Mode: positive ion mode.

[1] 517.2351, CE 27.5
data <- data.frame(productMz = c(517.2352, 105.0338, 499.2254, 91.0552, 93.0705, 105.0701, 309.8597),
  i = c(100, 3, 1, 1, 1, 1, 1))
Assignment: Mass differences fit H2O to 499.2254. Fragments with one fitting formula: 105.0701 C8H9+, 93.0705 C7H9+. No formula scored well. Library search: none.

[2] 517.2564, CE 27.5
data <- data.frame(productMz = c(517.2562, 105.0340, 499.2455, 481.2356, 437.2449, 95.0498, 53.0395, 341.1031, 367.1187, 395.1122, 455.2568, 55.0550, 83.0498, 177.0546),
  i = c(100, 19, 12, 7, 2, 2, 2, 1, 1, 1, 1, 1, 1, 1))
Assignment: Mass differences fit H2O to 499.2455, 2 H2O to 481.2356. Candidate ion formulas, none certain: C30H38NaO6+ (score 0.73, explains 81%). Top candidate: [M+Na]+ of C30H38O6. Under C30H38NaO6+: fragments: 499.2455 C30H36NaO5+, 455.2568 C29H36NaO3+, 437.2449 C29H34NaO2+, 367.1187 C21H19O6+, 341.1031 C19H17O6+, 177.0546 C10H9O3+, 105.0340 C7H5O+, 95.0498 C6H7O+, 83.0498 C5H7O+, 55.0550 C4H7+, 53.0395 C4H5+. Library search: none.

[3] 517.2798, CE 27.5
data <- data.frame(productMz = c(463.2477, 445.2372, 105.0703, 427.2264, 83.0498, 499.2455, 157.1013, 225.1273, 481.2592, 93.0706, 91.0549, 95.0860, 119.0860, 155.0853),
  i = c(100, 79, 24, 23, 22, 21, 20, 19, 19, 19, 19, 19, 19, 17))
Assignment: Likely formula C29H40O8 ([M+H]+, ion C29H41O8+).
Assigned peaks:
  481.2592 = C29H37O6+ (2 H2O lost)
  463.2477 = C29H35O5+ (3 H2O lost)
  445.2372 = C29H33O4+ (H8O4 lost)
  427.2264 = C29H31O3+ (H10O5 lost)
  225.1273 = C16H17O+
  157.1013 = C12H13+
  155.0853 = C12H11+
  119.0860 = C9H11+
  105.0703 = C8H9+
  95.0860 = C7H11+
  93.0706 = C7H9+
  91.0549 = C7H7+
  83.0498 = C5H7O+

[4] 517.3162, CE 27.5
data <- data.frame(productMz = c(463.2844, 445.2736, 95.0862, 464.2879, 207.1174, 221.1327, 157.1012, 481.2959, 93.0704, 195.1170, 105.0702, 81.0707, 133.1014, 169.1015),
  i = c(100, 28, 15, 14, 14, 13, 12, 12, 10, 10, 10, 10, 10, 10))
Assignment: Likely formula C30H44O7 ([M+H]+, ion C30H45O7+).
Assigned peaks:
  481.2959 = C30H41O5+ (2 H2O lost)
  463.2844 = C30H39O4+ (3 H2O lost)
  445.2736 = C30H37O3+ (H8O4 lost)
  221.1327 = C17H17+
  207.1174 = C16H15+
  195.1170 = C15H15+
  169.1015 = C13H13+
  157.1012 = C12H13+
  133.1014 = C10H13+
  105.0702 = C8H9+
  95.0862 = C7H11+
  93.0704 = C7H9+
  81.0707 = C6H9+

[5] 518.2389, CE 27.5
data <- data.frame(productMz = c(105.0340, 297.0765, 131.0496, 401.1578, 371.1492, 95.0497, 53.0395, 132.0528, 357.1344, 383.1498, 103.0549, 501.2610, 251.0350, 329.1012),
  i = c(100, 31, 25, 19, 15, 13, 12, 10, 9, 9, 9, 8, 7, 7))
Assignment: Ion formula probably C27H36NO9+.
Assigned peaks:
  383.1498 = C22H23O6+ (C5H13NO3 lost)
  371.1492 = C21H23O6+ (C6H13NO3 lost)
  357.1344 = C20H21O6+ (C7H15NO3 lost)
  297.0765 = C17H13O5+
  131.0496 = C9H7O+
  105.0340 = C7H5O+
  103.0549 = C8H7+
  95.0497 = C6H7O+
  53.0395 = C4H5+

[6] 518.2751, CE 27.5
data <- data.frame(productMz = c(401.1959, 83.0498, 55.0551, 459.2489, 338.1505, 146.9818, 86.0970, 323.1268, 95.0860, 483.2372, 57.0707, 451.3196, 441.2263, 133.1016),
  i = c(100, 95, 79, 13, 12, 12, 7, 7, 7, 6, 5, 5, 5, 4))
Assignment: [M+NH4]+ of C28H36O8; probably Angeloylgomisin H, CC=C(C)C(=O)Oc1c(OC)c(OC)cc2c1-c1c(cc(OC)c(OC)c1OC)CC(C)(O)C(C)C2 or a near isomer. Likely class: Tannins.
Ranked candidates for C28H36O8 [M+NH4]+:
  0.40 Angeloylgomisin H, CC=C(C)C(=O)Oc1c(OC)c(OC)cc2c1-c1c(cc(OC)c(OC)c1OC)CC(C)(O)C(C)C2
  0.13 CC=C(C)C(=O)Oc1c(OC)c(OC)cc2c1-c1c(cc(OC)c(OC)c1OC)C(O)C(C)C(C)C2
  0.06 CC=C(C)C(=O)OC1(C)Cc2cc(OC)c(OC)c(OC)c2-c2c(cc(OC)c(OC)c2O)CC1C
  0.04 CC=C(C)C(=O)Oc1cc2c(c(OC)c1OC)-c1c(cc(OC)c(OC)c1OC)CC(C)(O)C(C)C2
  0.04 Tigloylgomicin H, CC=C(C=O)COc1c(OC)c(OC)cc2c1-c1c(cc(OC)c(OC)c1OC)CC(C)(O)C(C)C2
  0.33 other
Assigned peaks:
  483.2372 = C28H35O7+ (H2O + NH3 lost)
  401.1959 = C23H29O6+ (C5H11NO2 lost)
  133.1016 = C10H13+
  95.0860 = C7H11+
  83.0498 = C5H7O+
  57.0707 = C4H9+
  55.0551 = C4H7+

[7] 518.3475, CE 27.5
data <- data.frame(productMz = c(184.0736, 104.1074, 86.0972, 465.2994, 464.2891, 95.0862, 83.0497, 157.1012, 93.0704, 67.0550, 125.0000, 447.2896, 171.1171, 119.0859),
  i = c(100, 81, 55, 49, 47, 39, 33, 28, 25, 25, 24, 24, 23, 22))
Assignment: Fragments with one fitting formula: 171.1171 C13H15+, 157.1012 C12H13+, 119.0859 C9H11+, 104.1074 C5H14NO+, 95.0862 C7H11+, 93.0704 C7H9+, 83.0497 C5H7O+. No formula scored well. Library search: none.

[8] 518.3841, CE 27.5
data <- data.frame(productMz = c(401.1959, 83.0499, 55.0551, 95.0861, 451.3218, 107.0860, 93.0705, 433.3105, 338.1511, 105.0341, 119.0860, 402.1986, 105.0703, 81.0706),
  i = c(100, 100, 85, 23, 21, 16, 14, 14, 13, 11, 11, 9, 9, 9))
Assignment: Ion formula probably C31H52NO5+.
Assigned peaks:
  451.3218 = C30H43O3+ (CH9NO2 lost)
  433.3105 = C30H41O2+ (CH11NO3 lost)
  119.0860 = C9H11+
  107.0860 = C8H11+
  105.0703 = C8H9+
  105.0341 = C7H5O+
  95.0861 = C7H11+
  93.0705 = C7H9+
  83.0499 = C5H7O+
  81.0706 = C6H9+
  55.0551 = C4H7+

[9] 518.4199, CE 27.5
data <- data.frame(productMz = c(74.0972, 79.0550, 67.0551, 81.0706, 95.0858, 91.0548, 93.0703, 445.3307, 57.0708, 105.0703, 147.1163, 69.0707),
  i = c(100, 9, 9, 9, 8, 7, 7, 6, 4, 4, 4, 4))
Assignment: Ion formula probably C32H56NO4+.
Assigned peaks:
  445.3307 = C28H45O4+ (C4H11N lost)
  147.1163 = C11H15+
  105.0703 = C8H9+
  95.0858 = C7H11+
  93.0703 = C7H9+
  91.0548 = C7H7+
  81.0706 = C6H9+
  79.0550 = C6H7+
  74.0972 = C4H12N+
  69.0707 = C5H9+
  67.0551 = C5H7+
  57.0708 = C4H9+

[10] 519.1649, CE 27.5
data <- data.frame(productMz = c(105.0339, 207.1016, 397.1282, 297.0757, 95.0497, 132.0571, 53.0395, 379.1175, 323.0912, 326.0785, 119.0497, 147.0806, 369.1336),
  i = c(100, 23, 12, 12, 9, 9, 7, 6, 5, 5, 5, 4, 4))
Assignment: Likely formula C29H26O9 ([M+H]+, ion C29H27O9+).
Assigned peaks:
  397.1282 = C22H21O7+ (C7H6O2 lost)
  379.1175 = C22H19O6+ (C7H8O3 lost)
  369.1336 = C21H21O6+ (C8H6O3 lost)
  323.0912 = C19H15O5+ (C10H12O4 lost)
  297.0757 = C17H13O5+
  207.1016 = C12H15O3+
  147.0806 = C10H11O+
  119.0497 = C8H7O+
  105.0339 = C7H5O+
  95.0497 = C6H7O+
  53.0395 = C4H5+

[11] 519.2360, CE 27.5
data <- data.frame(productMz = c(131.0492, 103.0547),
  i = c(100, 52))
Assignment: Fragments with one fitting formula: 103.0547 C8H7+. Candidate ion formulas, none certain: C29H36NaO7+ (score 0.08, explains 83%). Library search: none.

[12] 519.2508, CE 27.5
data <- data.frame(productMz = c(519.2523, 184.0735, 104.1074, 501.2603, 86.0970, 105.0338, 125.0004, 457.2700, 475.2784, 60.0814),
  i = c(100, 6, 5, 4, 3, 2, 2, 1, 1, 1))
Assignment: Fragments with one fitting formula: 104.1074 C5H14NO+, 86.0970 C5H12N+. No formula scored well. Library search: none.

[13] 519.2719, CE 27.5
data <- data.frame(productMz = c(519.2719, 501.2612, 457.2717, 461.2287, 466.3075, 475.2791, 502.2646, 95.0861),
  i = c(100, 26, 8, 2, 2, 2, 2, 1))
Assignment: Ion formula probably C30H40NaO6+.
Assigned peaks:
  519.2719 = C30H40NaO6+ (precursor)
  501.2612 = C30H38NaO5+ (H2O lost)
  457.2717 = C29H38NaO3+ (CH2O3 lost)
  95.0861 = C7H11+

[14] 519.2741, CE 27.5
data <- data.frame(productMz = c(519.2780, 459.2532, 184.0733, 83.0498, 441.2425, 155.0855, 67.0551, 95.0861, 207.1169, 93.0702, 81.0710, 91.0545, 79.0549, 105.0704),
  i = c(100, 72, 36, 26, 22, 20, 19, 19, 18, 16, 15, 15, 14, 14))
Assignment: Mass differences fit C2H4O2 to 459.2532. Fragments with one fitting formula: 155.0855 C12H11+, 105.0704 C8H9+, 95.0861 C7H11+, 93.0702 C7H9+, 91.0545 C7H7+. No formula scored well. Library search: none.

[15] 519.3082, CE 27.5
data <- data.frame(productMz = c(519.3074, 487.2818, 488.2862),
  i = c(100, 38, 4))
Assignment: Ion formula probably C31H44NaO5+.
Assigned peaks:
  519.3074 = C31H44NaO5+ (precursor)
  487.2818 = C30H40NaO4+ (CH4O lost)

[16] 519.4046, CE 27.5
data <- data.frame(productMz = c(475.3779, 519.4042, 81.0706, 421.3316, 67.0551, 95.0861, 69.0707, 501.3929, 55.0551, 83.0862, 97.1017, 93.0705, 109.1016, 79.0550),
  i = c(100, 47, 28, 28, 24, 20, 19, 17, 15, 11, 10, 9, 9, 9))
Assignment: Candidate ion formulas, none certain: C32H55O5+ (score 0.96, explains 53%). Under C32H55O5+: fragments: 475.3779 C30H51O4+, 421.3316 C26H45O4+, 109.1016 C8H13+, 97.1017 C7H13+, 95.0861 C7H11+, 93.0705 C7H9+, 83.0862 C6H11+, 81.0706 C6H9+, 79.0550 C6H7+, 69.0707 C5H9+, 67.0551 C5H7+, 55.0551 C4H7+. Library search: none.

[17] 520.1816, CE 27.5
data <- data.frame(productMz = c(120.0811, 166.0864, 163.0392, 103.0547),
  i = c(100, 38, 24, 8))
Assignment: Candidate ion formulas, none certain: C25H30NO11+ (score 0.89, explains 84%). Top candidate: [M+NH4]+ of C25H26O11. Under C25H30NO11+: main product ions: 166.0864 C9H12NO2+, 163.0392 C9H7O3+, 103.0547 C8H7+. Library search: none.

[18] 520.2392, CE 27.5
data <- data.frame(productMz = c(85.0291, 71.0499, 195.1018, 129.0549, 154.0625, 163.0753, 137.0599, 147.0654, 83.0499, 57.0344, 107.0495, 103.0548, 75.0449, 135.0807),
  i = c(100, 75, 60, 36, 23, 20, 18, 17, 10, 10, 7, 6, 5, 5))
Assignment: [M+NH4]+ of C23H34O12; a weak lead is C=CCc1cc(OC)c(OC2OC(COC3OC(C)C(O)C(O)C3O)C(O)C(O)C2O)c(OC)c1 or something close to it. Likely class: Organooxygen compounds.
Ranked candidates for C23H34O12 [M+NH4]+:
  0.38 C=CCc1cc(OC)c(OC2OC(COC3OC(C)C(O)C(O)C3O)C(O)C(O)C2O)c(OC)c1
  0.62 other
Assigned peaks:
  195.1018 = C11H15O3+
  163.0753 = C10H11O2+
  154.0625 = C8H10O3+•
  147.0654 = C6H11O4+
  137.0599 = C8H9O2+
  135.0807 = C9H11O+
  129.0549 = C6H9O3+
  107.0495 = C7H7O+
  103.0548 = C8H7+
  85.0291 = C4H5O2+
  83.0499 = C5H7O+
  75.0449 = C3H7O2+
  71.0499 = C4H7O+
  57.0344 = C3H5O+

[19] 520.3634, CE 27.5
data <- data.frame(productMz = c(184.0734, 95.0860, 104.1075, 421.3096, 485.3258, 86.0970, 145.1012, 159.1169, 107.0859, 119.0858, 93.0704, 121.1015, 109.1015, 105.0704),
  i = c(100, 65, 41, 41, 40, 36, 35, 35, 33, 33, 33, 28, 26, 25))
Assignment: Candidate ion formulas, none certain: C30H50NO6+ (score 0.88, explains 88%). Under C30H50NO6+: peaks explained: 485.3258 C30H45O5+, 421.3096 C29H41O2+, 159.1169 C12H15+, 145.1012 C11H13+, 121.1015 C9H13+, 119.0858 C9H11+, 109.1015 C8H13+, 107.0859 C8H11+, 105.0704 C8H9+, 104.1075 C5H14NO+, 95.0860 C7H11+, 93.0704 C7H9+, 86.0970 C5H12N+. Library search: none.

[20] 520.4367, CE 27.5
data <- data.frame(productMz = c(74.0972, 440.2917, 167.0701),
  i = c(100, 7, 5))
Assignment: Ion formula probably C32H58NO4+.
Assigned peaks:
  167.0701 = C9H11O3+
  74.0972 = C4H12N+

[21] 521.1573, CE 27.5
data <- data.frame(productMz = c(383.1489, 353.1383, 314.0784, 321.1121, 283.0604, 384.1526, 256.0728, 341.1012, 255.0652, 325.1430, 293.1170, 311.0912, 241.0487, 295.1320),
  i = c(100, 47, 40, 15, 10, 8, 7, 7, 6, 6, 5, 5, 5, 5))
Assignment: Candidate ion formulas, none certain: C30H26NaO7+ (score 0.34, explains 93%). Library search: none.

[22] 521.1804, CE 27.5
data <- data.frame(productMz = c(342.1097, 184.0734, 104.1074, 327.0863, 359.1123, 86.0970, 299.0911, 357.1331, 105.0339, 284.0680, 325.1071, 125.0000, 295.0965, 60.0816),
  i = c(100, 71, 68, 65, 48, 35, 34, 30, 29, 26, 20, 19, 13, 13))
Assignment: Fragments with one fitting formula: 104.1074 C5H14NO+, 86.0970 C5H12N+. No formula scored well. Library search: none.

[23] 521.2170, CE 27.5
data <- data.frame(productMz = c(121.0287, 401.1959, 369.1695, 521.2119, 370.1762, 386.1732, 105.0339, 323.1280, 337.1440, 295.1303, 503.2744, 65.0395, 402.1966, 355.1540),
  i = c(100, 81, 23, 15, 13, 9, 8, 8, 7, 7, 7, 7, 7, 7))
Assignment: Likely formula C30H32O8 ([M+H]+, ion C30H33O8+).
Assigned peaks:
  521.2119 = C30H33O8+ (precursor)
  401.1959 = C23H29O6+ (C7H4O2 lost)
  369.1695 = C22H25O5+ (C8H8O3 lost)
  355.1540 = C21H23O5+ (C9H10O3 lost)
  337.1440 = C21H21O4+ (C9H12O4 lost)
  323.1280 = C20H19O4+ (C10H14O4 lost)
  121.0287 = C7H5O2+
  105.0339 = C7H5O+
  65.0395 = C5H5+

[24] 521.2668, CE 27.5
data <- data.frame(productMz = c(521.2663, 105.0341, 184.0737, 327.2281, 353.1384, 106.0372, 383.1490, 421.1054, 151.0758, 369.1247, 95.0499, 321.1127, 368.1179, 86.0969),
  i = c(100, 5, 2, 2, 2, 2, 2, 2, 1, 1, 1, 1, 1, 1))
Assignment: Fragments with one fitting formula: 151.0758 C9H11O2+, 86.0969 C5H12N+. No formula scored well. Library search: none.

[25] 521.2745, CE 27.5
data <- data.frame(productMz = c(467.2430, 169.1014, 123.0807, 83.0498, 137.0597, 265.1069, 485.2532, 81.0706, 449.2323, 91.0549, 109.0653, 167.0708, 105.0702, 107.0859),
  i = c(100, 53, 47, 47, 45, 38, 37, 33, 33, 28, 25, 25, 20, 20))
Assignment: Likely formula C28H40O9 ([M+H]+, ion C28H41O9+).
Assigned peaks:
  485.2532 = C28H37O7+ (2 H2O lost)
  467.2430 = C28H35O6+ (3 H2O lost)
  449.2323 = C28H33O5+ (H8O4 lost)
  265.1069 = C14H17O5+
  169.1014 = C13H13+
  167.0708 = C9H11O3+
  137.0597 = C8H9O2+
  123.0807 = C8H11O+
  109.0653 = C7H9O+
  107.0859 = C8H11+
  105.0702 = C8H9+
  91.0549 = C7H7+
  83.0498 = C5H7O+
  81.0706 = C6H9+

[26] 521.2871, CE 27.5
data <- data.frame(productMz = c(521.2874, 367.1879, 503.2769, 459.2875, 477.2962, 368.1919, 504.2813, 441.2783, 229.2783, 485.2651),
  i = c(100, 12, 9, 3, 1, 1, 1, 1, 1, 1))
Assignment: Ion formula probably C30H42NaO6+.
Assigned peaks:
  521.2874 = C30H42NaO6+ (precursor)
  503.2769 = C30H40NaO5+ (H2O lost)
  459.2875 = C29H40NaO3+ (CH2O3 lost)
  441.2783 = C29H38NaO2+ (CH4O4 lost)
  367.1879 = C21H28NaO4+ (C9H14O2 lost)

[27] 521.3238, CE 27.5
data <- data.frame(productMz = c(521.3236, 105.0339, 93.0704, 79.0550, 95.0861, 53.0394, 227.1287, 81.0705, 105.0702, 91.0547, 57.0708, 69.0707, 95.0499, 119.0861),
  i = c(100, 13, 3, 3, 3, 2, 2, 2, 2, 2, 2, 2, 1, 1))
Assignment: Fragments with one fitting formula: 119.0861 C9H11+, 105.0702 C8H9+, 95.0861 C7H11+, 93.0704 C7H9+, 91.0547 C7H7+, 81.0705 C6H9+. No formula scored well. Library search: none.

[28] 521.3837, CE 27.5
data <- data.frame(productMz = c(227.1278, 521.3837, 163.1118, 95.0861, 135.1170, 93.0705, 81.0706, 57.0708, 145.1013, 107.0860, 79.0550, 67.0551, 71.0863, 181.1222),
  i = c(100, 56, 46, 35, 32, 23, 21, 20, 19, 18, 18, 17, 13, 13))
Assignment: Ion formula probably C31H53O6+.
Assigned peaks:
  521.3837 = C31H53O6+ (precursor)
  227.1278 = C12H19O4+
  181.1222 = C11H17O2+
  163.1118 = C11H15O+
  145.1013 = C11H13+
  135.1170 = C10H15+
  107.0860 = C8H11+
  95.0861 = C7H11+
  93.0705 = C7H9+
  81.0706 = C6H9+
  79.0550 = C6H7+
  71.0863 = C5H11+
  67.0551 = C5H7+
  57.0708 = C4H9+

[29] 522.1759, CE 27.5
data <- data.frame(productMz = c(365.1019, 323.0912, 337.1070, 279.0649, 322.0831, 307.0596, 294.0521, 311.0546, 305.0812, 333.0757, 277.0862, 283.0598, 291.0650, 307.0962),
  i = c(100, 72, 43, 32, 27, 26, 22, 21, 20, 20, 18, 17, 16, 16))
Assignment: Ion formula probably C28H28NO9+.
Assigned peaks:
  365.1019 = C21H17O6+ (C7H11NO3 lost)
  337.1070 = C20H17O5+ (C8H11NO4 lost)
  333.0757 = C20H13O5+ (C8H15NO4 lost)
  323.0912 = C19H15O5+ (C9H13NO4 lost)
  322.0831 = C19H14O5+•
  311.0546 = C17H11O6+
  307.0962 = C19H15O4+
  305.0812 = C19H13O4+
  294.0521 = C17H10O5+•
  291.0650 = C18H11O4+
  283.0598 = C16H11O5+
  279.0649 = C17H11O4+
  277.0862 = C18H13O3+

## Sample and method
Source given for the study: Schisandra chinensis
Instrument: Q Exactive
Title: Reference metabolome of Schisandra chinensis, several tissues, redundant spectra removed
